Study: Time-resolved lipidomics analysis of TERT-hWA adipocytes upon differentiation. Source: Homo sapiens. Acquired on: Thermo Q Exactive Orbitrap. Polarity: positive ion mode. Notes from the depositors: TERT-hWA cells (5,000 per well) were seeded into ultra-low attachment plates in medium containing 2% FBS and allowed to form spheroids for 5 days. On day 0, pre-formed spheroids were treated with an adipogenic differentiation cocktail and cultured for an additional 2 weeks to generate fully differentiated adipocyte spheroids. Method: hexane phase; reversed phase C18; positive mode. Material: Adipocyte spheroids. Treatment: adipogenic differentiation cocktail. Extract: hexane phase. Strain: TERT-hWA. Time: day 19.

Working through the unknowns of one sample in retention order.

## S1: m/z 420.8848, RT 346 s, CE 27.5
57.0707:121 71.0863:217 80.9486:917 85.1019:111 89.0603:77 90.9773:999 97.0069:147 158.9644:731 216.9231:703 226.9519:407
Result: Reads as inorganic or metal-containing ion.

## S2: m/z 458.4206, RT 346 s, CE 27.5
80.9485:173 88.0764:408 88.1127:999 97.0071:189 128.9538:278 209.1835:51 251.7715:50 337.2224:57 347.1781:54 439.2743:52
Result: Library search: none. Formula candidates: C27H56NO4+ (37% of fragment height). Assuming C27H56NO4+: assigned ions: 88.1127 C5H14N+, 88.0764 C4H10NO+.

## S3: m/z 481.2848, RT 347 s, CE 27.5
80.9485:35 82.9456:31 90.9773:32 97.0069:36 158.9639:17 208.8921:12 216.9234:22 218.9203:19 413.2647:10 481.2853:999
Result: Ion formula probably C28H43NaO3P+. Another ion of the same compound would help confirm this.

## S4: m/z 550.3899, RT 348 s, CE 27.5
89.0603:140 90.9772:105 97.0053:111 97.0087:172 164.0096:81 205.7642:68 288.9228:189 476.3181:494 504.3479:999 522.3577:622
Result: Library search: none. Formula: undetermined. Neutral losses: C2H6O to 504.3479. Fragments with one fitting formula: 89.0603 C4H9O2+.

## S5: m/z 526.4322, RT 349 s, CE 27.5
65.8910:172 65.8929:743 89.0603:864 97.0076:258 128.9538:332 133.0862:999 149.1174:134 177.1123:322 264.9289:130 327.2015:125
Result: Ion formula probably C27H60NO8+. The call may need more than this one scan.
Chance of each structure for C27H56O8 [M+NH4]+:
- CCCCCCCCCCCCCOCCOCCOCCOCCOCCOCCOCCO: 0.28
- CC(C)CCCCCCCCCCOCCOCCOCCOCCOCCOCCOCCO: 0.03
- something else: 0.69
Assigned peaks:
- m/z 327.2015 C14H31O8+
- m/z 149.1174 C7H17O3+

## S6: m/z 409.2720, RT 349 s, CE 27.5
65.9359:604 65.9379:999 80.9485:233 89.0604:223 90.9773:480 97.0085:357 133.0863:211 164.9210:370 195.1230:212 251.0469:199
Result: Composition C22H42KO4+; not identified further. Another ion of the same compound would help confirm this. Some main peaks are unassigned, so the spectrum may be mixed.

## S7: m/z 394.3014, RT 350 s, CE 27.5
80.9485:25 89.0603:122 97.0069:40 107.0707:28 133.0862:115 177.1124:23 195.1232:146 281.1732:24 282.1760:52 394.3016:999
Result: Composition C22H42NaO4+; not identified further. Likely class: Fatty Acyls. What was isolated is the M+1 isotope of that ion.

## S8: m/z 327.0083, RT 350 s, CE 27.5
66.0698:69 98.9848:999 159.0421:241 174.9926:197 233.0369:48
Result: Ion formula probably C9H19Cl3O4P+.

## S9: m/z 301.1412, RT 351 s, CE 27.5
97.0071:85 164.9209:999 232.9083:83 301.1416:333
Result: Composition C16H22NaO4+; not identified further. Another ion of the same compound would help confirm this. Some main peaks are unassigned, so the spectrum may be mixed.

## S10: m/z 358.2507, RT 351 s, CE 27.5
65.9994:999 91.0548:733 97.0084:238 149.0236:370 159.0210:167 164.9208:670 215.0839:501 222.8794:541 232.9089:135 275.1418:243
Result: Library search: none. Formula: undetermined. Fragments with one fitting formula: 91.0548 C7H7+. Possible markers: 91.0548 (benzyl or tropylium). The spectrum may be mixed.

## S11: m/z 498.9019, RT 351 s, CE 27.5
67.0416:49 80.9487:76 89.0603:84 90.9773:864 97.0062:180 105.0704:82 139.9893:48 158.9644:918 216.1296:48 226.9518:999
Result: Probably not a sample metabolite as such: salt cluster ion, C7H3O10F6Na6+.

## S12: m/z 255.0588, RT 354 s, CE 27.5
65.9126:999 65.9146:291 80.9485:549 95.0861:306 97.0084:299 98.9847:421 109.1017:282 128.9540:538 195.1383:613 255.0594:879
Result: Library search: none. Formula: undetermined.

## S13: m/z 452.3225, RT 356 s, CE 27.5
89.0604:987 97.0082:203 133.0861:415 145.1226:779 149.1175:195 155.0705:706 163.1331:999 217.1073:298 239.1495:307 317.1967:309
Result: [M+NH4]+ of C22H42O8, probably Bis[2-(2-butoxyethoxy)ethyl] hexandioate, CCCCOCCOCCOC(=O)CCCCC(=O)OCCOCCOCCCC.
Chance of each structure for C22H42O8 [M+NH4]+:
- Bis[2-(2-butoxyethoxy)ethyl] hexandioate, CCCCOCCOCCOC(=O)CCCCC(=O)OCCOCCOCCCC: 0.72
- something else: 0.28
Assigned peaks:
- m/z 239.1495 C10H23O6+
- m/z 217.1073 C10H17O5+
- m/z 163.1331 C8H19O3+ (*OCCOCCOCCCC)
- m/z 155.0705 C8H11O3+
- m/z 149.1175 C7H17O3+
- m/z 145.1226 C8H17O2+ (*CCOCCOCCCC)
- m/z 133.0861 C6H13O3+
- m/z 89.0604 C4H9O2+

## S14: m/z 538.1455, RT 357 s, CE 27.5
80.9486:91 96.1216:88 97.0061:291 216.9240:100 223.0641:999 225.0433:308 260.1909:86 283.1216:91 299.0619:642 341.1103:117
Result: Reads as siloxane background ion.

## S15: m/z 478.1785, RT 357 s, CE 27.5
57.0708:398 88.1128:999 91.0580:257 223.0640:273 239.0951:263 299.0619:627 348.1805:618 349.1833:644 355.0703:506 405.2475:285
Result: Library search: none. Formula: undetermined. Fragments with one fitting formula: 88.1128 C5H14N+. The spectrum may be mixed.
